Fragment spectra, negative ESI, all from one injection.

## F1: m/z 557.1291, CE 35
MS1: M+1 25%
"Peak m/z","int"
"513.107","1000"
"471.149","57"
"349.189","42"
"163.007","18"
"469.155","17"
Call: Tentative composition C27H25O13-. A better scan would help confirm this. RT 3304 s.

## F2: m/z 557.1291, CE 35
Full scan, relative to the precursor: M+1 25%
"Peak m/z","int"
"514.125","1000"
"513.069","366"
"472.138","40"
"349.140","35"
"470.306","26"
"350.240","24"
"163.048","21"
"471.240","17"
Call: Tentative composition C27H25O13-. A better scan would help confirm this. Much of the strong signal is not assigned to this ion. RT 3304 s.

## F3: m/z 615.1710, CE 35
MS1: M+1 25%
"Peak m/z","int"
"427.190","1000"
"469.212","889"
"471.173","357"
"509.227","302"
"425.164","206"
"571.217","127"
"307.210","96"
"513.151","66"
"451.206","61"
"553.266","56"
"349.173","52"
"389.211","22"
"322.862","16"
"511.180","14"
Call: Ion formula C30H31O14-; adduct and structure open. A better scan would help confirm this. Much of the strong signal is not assigned to this ion. RT 3305 s.

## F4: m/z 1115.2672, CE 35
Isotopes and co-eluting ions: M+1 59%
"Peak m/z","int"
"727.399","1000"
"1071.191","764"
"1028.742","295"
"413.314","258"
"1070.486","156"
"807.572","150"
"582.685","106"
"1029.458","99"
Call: Tentative composition C54H51O26-. This ion alone may not settle the call. Much of the strong signal is not assigned to this ion. RT 3305 s.

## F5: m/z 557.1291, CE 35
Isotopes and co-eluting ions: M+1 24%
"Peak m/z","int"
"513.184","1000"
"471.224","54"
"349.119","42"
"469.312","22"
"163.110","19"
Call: Tentative composition C27H25O13-. A better scan would help confirm this. Much of the strong signal is not assigned to this ion. RT 3306 s.

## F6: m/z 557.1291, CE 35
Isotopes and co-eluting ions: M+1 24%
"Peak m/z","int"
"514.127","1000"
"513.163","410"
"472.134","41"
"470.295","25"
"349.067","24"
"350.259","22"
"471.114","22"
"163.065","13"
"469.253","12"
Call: Tentative composition C27H25O13-. A better scan would help confirm this. Much of the strong signal is not assigned to this ion. RT 3306 s.

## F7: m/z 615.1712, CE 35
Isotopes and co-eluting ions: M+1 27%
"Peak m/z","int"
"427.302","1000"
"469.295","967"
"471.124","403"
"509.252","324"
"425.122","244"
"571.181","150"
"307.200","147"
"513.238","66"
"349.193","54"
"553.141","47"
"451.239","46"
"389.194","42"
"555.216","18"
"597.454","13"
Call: Ion formula C30H31O14-; adduct and structure open. A better scan would help confirm this. Much of the strong signal is not assigned to this ion. RT 3306 s.

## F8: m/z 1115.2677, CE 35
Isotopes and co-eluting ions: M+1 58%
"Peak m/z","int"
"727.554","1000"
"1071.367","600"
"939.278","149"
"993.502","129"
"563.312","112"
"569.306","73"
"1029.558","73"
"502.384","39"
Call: Tentative composition C54H51O26-. This ion alone may not settle the call. Much of the strong signal is not assigned to this ion. RT 3306 s.

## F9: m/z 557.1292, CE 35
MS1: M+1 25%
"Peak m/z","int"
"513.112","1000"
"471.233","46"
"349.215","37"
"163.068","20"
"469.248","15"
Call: Tentative composition C27H25O13-. A better scan would help confirm this. Much of the strong signal is not assigned to this ion. RT 3307 s.

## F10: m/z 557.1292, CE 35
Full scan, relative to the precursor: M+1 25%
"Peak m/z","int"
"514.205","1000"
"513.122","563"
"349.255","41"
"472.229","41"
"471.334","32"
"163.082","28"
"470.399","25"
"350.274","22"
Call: Tentative composition C27H25O13-. A better scan would help confirm this. Much of the strong signal is not assigned to this ion. RT 3308 s.

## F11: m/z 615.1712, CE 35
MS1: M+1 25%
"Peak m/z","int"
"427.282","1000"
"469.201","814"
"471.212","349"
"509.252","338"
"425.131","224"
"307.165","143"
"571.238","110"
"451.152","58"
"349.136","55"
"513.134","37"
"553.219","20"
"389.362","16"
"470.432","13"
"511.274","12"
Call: Ion formula C30H31O14-; adduct and structure open. A better scan would help confirm this. Much of the strong signal is not assigned to this ion. RT 3308 s.

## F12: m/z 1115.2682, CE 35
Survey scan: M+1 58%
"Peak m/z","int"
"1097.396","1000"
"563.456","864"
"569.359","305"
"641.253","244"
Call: Tentative composition C54H51O26-. Much of the strong signal is not assigned to this ion. RT 3308 s.

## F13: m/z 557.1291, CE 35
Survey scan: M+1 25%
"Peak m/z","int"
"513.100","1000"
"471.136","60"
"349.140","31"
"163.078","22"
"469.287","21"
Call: Tentative composition C27H25O13-. A better scan would help confirm this. RT 3309 s.

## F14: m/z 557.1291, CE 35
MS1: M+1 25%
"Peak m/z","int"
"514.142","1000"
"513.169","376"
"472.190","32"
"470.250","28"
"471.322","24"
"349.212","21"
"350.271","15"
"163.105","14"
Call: Tentative composition C27H25O13-. A better scan would help confirm this. Much of the strong signal is not assigned to this ion. RT 3309 s.

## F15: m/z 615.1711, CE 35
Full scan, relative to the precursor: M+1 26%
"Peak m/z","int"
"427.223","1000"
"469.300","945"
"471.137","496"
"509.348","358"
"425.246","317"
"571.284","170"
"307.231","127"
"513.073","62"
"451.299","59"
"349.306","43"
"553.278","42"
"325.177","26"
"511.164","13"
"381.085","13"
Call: Ion formula C30H31O14-; adduct and structure open. A better scan would help confirm this. Much of the strong signal is not assigned to this ion. RT 3310 s.

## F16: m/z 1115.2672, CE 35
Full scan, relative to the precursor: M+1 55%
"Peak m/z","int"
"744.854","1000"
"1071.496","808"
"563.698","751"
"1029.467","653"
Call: Tentative composition C54H51O26-. This ion alone may not settle the call. Much of the strong signal is not assigned to this ion. RT 3310 s.

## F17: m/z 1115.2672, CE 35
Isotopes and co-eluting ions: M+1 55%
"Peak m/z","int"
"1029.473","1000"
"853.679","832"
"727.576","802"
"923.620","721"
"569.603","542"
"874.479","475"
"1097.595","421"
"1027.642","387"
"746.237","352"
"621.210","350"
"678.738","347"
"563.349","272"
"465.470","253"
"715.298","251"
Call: Tentative composition C54H51O26-. This ion alone may not settle the call. Much of the strong signal is not assigned to this ion. RT 3310 s.

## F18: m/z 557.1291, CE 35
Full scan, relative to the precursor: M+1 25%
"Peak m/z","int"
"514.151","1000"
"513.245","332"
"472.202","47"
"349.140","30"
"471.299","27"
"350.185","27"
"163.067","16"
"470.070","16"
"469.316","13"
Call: Tentative composition C27H25O13-. A better scan would help confirm this. Much of the strong signal is not assigned to this ion. RT 3311 s.

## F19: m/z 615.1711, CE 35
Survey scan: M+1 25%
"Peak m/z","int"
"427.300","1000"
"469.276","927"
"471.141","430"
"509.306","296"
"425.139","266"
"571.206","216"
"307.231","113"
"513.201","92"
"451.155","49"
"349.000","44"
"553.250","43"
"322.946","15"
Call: Ion formula C30H31O14-; adduct and structure open. A better scan would help confirm this. Much of the strong signal is not assigned to this ion. RT 3311 s.

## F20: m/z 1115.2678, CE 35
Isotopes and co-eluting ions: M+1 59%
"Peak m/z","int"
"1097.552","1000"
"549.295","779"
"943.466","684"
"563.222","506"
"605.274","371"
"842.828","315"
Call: Tentative composition C54H51O26-. This ion alone may not settle the call. Much of the strong signal is not assigned to this ion. RT 3312 s.

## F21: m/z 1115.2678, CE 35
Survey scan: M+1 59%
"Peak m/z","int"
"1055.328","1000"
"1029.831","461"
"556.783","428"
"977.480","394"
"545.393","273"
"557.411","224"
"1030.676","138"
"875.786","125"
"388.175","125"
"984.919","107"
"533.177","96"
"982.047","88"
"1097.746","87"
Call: Tentative composition C54H51O26-. This ion alone may not settle the call. Much of the strong signal is not assigned to this ion. RT 3312 s.

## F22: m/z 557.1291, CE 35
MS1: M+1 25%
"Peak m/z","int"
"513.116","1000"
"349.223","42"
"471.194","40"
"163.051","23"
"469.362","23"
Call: Tentative composition C27H25O13-. A better scan would help confirm this. Much of the strong signal is not assigned to this ion. RT 3313 s.

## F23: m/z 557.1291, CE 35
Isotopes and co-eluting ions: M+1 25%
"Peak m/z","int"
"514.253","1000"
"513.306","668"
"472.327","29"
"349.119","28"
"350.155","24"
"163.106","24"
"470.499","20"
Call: Tentative composition C27H25O13-. A better scan would help confirm this. Much of the strong signal is not assigned to this ion. RT 3313 s.

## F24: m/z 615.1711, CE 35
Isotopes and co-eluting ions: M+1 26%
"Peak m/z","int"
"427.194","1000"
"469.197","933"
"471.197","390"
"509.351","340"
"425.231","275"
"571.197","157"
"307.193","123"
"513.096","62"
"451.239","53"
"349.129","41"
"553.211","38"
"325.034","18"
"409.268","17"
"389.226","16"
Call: Ion formula C30H31O14-; adduct and structure open. A better scan would help confirm this. Much of the strong signal is not assigned to this ion. RT 3313 s.

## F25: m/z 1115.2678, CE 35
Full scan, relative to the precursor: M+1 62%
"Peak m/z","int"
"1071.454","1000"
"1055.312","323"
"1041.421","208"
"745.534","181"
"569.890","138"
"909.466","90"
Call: Tentative composition C54H51O26-. This ion alone may not settle the call. Much of the strong signal is not assigned to this ion. RT 3313 s.

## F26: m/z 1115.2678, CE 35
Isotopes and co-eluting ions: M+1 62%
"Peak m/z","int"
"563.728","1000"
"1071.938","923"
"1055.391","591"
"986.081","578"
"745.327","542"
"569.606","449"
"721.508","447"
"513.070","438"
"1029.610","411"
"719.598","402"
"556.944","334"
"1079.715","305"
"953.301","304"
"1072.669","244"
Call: Tentative composition C54H51O26-. This ion alone may not settle the call. Much of the strong signal is not assigned to this ion. RT 3314 s.

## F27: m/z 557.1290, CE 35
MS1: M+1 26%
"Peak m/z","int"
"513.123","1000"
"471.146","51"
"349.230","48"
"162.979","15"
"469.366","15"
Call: Tentative composition C27H25O13-. A better scan would help confirm this. Much of the strong signal is not assigned to this ion. RT 3315 s.

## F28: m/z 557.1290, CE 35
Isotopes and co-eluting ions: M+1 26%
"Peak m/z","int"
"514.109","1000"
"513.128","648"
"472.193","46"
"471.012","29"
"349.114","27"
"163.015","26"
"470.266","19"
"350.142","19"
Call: Tentative composition C27H25O13-. A better scan would help confirm this. RT 3315 s.

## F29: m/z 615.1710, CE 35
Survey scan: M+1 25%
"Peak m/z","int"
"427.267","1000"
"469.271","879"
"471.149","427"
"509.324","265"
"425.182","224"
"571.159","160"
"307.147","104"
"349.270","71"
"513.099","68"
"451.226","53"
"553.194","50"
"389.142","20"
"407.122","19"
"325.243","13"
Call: Ion formula C30H31O14-; adduct and structure open. A better scan would help confirm this. Much of the strong signal is not assigned to this ion. RT 3315 s.

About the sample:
Listed for the study as a whole: Petroselinum crispum, blank sample
MS platform: LTQ-FT (Thermo Fisher Scientific)
Sample: tissue: shoot; cultivar: Paramount; organism: Petroselinum crispum
Study: LC-MS analysis of parsley
Accession: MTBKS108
